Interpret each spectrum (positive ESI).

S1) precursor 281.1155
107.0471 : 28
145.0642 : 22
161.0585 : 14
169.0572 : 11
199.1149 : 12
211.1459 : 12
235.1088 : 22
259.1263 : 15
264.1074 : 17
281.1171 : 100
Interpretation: Precursor loses CH2O2 to 235.1088. Eluted at 190 s.

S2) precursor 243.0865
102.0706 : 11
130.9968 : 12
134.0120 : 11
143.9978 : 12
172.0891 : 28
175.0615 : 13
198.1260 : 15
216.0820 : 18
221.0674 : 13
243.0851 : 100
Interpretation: No annotation. Eluted at 188 s.

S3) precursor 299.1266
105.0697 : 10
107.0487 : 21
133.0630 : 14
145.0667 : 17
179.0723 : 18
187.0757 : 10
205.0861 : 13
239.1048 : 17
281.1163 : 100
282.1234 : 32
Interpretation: [M+H]+ of C18H18O4; best candidate, uncertain: Enterolactone, O=C1OCC(Cc2cccc(O)c2)C1Cc1cccc(O)c1. Estimated probability 0.56. Eluted at 191 s.
Peaks:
- 282.1234 C18H18O3+•
- 281.1163 C18H17O3+ (H2O lost)
- 205.0861 C12H13O3+ (C6H6O lost)
- 187.0757 C12H11O2+
- 107.0487 C7H7O+
- 105.0697 C8H9+
Possible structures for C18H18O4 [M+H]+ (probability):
- Enterolactone, O=C1OCC(Cc2cccc(O)c2)C1Cc1cccc(O)c1: 56%
- O=C(O)CCc1ccc2c(c1)CCC(c1ccc(O)cc1)O2 (in silico): 3%
- other: 41%

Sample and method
Organism or sample type: Mus musculus
Instrument: maXis
Preparation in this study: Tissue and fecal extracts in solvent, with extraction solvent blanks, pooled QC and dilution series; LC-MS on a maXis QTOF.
Project: CalTech murine model autism study
Accession: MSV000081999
